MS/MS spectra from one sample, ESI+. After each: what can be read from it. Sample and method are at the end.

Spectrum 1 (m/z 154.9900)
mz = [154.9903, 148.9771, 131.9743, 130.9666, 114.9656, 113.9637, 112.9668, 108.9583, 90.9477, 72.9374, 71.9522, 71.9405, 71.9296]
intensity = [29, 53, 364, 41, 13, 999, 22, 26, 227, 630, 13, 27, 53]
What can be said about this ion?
Likely inorganic or metal-containing ion. Retention time: 319 s.

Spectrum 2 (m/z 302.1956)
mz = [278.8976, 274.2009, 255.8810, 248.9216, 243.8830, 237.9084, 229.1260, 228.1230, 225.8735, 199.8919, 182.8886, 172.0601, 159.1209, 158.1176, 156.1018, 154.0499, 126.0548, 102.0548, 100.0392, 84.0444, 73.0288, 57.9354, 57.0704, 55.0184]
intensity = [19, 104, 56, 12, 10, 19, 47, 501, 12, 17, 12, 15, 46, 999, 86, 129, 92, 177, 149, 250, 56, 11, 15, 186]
annotation = ["", "C14H28NO4+ loss of CO", "", "", "", "", "", "C11H18NO4+ loss of C4H10O", "", "", "", "", "", "C8H16NO2+", "C8H14NO2+", "C7H8NO3+", "C6H8NO2+", "C4H8NO2+", "C4H6NO2+", "C4H6NO+", "C3H5O2+", "", "", "C3H3O+"]
Which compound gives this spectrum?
Ion C15H28NO5+, likely [M+H]+ of C15H27NO5; structure open. Retention time: 320 s.

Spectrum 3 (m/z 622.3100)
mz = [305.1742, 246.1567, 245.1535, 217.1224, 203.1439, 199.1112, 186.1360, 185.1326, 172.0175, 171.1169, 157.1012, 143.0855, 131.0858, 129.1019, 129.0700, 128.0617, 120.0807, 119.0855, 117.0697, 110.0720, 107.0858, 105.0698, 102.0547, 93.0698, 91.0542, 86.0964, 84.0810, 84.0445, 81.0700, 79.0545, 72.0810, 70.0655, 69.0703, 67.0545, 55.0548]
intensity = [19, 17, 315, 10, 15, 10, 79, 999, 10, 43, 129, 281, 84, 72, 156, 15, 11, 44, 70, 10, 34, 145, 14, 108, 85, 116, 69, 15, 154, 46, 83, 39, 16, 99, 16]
annotation = ["", "", "C16H21O2+", "", "", "", "", "C14H17+", "", "C13H15+", "C12H13+", "C11H11+", "C10H11+", "", "C10H9+", "", "", "C9H11+", "C9H9+", "", "", "C8H9+", "", "C7H9+", "C7H7+", "", "", "", "C6H9+", "C6H7+", "", "", "", "C5H7+", ""]
Identity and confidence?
Tentative composition C28H48NO14+. Likely class: Prenol lipids. Retention time: 320 s.
Structure candidates for C28H44O14 [M+NH4]+, most likely first: C=C(C(=O)OC)C1CCC2(C)C(OC3OC(CO)C(O)C(O)C3O)CCC(=C)C2C1OC1OC(CO)C(O)C(O)C1O (in silico), p=7% | C=C(C(=O)OC)C1CCC2(C)C(OC3OC(CO)C(OC4OC(CO)C(O)C(O)C4O)C(O)C3O)CCC(=C)C2C1O (in silico), p=3% | none of these, p=90%

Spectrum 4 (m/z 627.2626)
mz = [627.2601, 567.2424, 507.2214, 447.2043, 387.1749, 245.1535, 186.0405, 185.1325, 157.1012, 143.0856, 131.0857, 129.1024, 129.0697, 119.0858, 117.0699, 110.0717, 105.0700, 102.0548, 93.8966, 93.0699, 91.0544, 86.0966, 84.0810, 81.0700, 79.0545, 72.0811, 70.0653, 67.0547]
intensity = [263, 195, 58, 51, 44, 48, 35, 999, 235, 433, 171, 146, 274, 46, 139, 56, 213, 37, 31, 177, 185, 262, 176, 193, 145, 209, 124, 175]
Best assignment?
Mass differences fit C2H4O2 to 567.2424. Fragments with one fitting formula: 157.1012 C12H13+, 143.0856 C11H11+, 131.0857 C10H11+, 129.1024 C6H13N2O+, 129.0697 C10H9+, 117.0699 C9H9+, 110.0717 C5H8N3+, 105.0700 C8H9+, 93.0699 C7H9+, 91.0544 C7H7+, 86.0966 C5H12N+, 84.0810 C5H10N+, 81.0700 C6H9+, 79.0545 C6H7+, 72.0811 C4H10N+, 70.0653 C4H8N+, 67.0547 C5H7+. Possible markers: 91.0544 (benzyl or tropylium), 86.0966 (leucine or isoleucine immonium), 84.0810 (lysine or pipecolate immonium). Retention time: 320 s.

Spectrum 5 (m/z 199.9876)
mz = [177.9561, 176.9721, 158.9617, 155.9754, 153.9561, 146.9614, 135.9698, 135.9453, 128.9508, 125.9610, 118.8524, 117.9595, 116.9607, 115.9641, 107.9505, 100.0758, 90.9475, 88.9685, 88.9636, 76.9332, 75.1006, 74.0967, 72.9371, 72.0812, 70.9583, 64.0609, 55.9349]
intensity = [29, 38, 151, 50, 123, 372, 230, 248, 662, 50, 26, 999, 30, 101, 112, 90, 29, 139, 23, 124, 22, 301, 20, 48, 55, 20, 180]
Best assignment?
Likely inorganic or metal-containing ion. Retention time: 321 s.

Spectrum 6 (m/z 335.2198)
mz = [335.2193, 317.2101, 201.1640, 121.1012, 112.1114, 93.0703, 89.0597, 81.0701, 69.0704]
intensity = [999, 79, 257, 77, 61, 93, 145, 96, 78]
annotation = ["C18H32NaO4+ precursor", "C18H30NaO3+ loss of H2O", "C15H21+", "C9H13+", "", "C7H9+", "", "C6H9+", "C5H9+"]
What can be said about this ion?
Tentative composition C18H32NaO4+. The call may need more than this one scan. Retention time: 321 s.
Structure candidates for C18H32O4 [M+Na]+, most likely first: 9-hydroxy-9-[(1E,3Z)-nona-1,3-dienoxy]nonanoic acid, CCCCCC=CC=COC(O)CCCCCCCC(=O)O, p=5% | none of these, p=95%

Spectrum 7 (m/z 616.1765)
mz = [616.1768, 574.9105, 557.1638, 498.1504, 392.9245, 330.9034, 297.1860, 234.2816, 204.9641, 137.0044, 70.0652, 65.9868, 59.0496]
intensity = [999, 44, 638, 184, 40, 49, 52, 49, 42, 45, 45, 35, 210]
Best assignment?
Fragments with one fitting formula: 70.0652 C4H8N+, 59.0496 C3H7O+. Retention time: 322 s.

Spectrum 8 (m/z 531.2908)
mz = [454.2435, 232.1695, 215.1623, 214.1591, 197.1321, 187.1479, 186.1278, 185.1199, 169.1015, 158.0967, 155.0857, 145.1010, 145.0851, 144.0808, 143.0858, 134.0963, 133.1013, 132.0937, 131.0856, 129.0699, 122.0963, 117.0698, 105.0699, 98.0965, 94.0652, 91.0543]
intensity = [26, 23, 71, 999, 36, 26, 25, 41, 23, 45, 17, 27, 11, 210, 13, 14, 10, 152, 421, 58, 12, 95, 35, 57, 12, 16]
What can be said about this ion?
Ranked ion formulas (unconfirmed): C25H43N2O10+ (score 0.52, explains 95%). Assuming C25H43N2O10+: fragment formulas: 214.1591 C15H20N+, 158.0967 C11H12N+, 144.0808 C10H10N+, 131.0856 C10H11+, 129.0699 C10H9+, 117.0698 C9H9+, 98.0965 C6H12N+. Retention time: 322 s.

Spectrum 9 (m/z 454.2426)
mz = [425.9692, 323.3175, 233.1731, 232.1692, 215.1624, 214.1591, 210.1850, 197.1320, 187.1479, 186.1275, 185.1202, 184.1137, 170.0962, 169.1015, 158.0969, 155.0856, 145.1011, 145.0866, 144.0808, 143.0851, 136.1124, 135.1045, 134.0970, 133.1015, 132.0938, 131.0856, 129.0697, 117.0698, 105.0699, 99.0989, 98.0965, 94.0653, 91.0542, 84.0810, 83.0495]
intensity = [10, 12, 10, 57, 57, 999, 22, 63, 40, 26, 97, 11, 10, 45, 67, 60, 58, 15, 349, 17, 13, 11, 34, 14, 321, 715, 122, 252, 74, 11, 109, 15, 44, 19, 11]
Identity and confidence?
Ranked ion formulas (unconfirmed): C23H36NO8+ (score 0.70, explains 97%). Assuming C23H36NO8+: fragment formulas: 232.1692 C15H22NO+, 214.1591 C15H20N+, 197.1320 C15H17+, 169.1015 C13H13+, 158.0969 C11H12N+, 155.0856 C12H11+, 145.1011 C11H13+, 131.0856 C10H11+, 129.0697 C10H9+, 117.0698 C9H9+, 105.0699 C8H9+, 91.0542 C7H7+. Retention time: 323 s.

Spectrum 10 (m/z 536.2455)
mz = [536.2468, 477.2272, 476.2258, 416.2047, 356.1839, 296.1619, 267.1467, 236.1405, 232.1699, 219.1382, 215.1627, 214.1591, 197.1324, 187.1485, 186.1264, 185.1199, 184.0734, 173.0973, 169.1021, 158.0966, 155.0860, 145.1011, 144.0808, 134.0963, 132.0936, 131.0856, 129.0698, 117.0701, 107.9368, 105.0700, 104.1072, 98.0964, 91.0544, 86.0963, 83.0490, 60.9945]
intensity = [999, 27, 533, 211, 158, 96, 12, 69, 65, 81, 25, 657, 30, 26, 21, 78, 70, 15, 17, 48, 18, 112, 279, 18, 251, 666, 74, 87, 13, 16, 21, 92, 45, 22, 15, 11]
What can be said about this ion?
Mass differences fit C2H4O2 to 476.2258, C6H12O6 to 356.1839. Fragments with one fitting formula: 158.0966 C11H12N+, 145.1011 C11H13+, 144.0808 C10H10N+, 131.0856 C10H11+, 129.0698 C10H9+, 117.0701 C9H9+, 98.0964 C6H12N+, 91.0544 C7H7+. Ranked ion formulas (unconfirmed): C25H39NNaO10+ (score 0.18, explains 100%). Retention time: 323 s.

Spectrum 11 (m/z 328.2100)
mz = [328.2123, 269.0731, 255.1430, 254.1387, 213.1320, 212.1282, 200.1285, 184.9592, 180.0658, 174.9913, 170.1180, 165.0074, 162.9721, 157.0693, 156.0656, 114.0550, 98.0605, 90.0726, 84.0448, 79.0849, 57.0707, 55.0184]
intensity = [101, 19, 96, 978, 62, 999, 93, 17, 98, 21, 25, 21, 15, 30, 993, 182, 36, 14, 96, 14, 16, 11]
annotation = ["C17H30NO5+ precursor", "", "", "C13H20NO4+ loss of C4H10O", "", "C11H18NO3+", "C10H18NO3+", "", "C9H10NO3+", "", "", "", "", "", "C7H10NO3+", "C5H8NO2+", "", "", "C4H6NO+", "", "", ""]
Annotation?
Tentative composition C17H30NO5+. Retention time: 324 s.

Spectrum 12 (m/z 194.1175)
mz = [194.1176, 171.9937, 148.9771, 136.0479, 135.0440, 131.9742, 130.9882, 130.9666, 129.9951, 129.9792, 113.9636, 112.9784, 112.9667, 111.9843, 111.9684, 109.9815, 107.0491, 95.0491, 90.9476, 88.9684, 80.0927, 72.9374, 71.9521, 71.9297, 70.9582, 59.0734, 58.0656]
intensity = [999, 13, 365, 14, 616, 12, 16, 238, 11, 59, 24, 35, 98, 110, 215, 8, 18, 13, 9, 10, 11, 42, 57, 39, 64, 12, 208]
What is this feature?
[M]+ of C11H16NO2; best candidate, uncertain: (4-carboxyphenyl)methyl-trimethylazanium, C[N+](C)(C)Cc1ccc(C(=O)O)cc1. Retention time: 325 s.

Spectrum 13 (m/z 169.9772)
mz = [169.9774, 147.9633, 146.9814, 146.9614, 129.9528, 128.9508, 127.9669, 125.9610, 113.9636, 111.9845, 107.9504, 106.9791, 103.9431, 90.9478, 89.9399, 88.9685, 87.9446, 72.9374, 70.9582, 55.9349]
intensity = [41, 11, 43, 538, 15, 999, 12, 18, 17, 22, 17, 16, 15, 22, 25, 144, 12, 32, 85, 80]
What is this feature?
Likely inorganic or metal-containing ion. Retention time: 327 s.

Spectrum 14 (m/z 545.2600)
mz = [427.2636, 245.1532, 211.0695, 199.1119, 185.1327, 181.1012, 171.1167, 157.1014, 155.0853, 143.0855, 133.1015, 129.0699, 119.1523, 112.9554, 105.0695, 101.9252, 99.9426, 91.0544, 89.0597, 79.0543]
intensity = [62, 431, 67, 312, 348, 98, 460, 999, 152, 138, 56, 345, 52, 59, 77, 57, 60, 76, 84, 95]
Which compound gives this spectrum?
Ranked ion formulas (unconfirmed): C26H41O12+ (score 0.54, explains 82%). The first would be C26H40O12 as [M+H]+. Assuming C26H41O12+: peaks explained: 245.1532 C16H21O2+, 199.1119 C14H15O+, 185.1327 C14H17+, 181.1012 C14H13+, 171.1167 C13H15+, 157.1014 C12H13+, 155.0853 C12H11+, 143.0855 C11H11+, 133.1015 C10H13+, 129.0699 C10H9+, 105.0695 C8H9+, 91.0544 C7H7+, 89.0597 C4H9O2+, 79.0543 C6H7+. Retention time: 327 s.

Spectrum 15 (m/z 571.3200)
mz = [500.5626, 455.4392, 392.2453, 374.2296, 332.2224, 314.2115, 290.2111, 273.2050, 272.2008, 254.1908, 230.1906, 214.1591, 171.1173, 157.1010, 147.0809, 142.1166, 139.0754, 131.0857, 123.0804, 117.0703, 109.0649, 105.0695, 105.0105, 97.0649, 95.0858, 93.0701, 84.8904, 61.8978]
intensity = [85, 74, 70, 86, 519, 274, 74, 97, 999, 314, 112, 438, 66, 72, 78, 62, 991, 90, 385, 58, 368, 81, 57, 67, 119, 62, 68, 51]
annotation = ["", "", "", "", "C20H30NO3+", "C20H28NO2+", "C18H28NO2+", "", "C18H26NO+", "C18H24N+", "C16H24N+", "C15H20N+", "C13H15+", "C12H13+", "C10H11O+", "", "C8H11O2+", "C10H11+", "C8H11O+", "C9H9+", "C7H9O+", "C8H9+", "", "C6H9O+", "C7H11+", "C7H9+", "", ""]
Annotation?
Tentative composition C28H47N2O10+. Retention time: 328 s.

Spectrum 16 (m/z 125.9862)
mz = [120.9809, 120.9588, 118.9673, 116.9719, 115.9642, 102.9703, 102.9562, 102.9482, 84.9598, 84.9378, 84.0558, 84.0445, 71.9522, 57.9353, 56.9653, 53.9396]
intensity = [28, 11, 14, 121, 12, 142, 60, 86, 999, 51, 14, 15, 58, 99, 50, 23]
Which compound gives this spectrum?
Likely inorganic or metal-containing ion. Retention time: 329 s.

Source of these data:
Source: Mus musculus
Acquired on: Q Exactive
Study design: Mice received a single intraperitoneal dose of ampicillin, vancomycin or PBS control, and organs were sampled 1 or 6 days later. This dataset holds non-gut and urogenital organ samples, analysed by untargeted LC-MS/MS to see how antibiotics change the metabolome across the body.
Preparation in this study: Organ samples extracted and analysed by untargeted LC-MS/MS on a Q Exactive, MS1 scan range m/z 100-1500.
This injection: material: lung; sex: female
Data set: ABX 3D Mouse Plates 22-28
Keywords: 3DMouse
Repository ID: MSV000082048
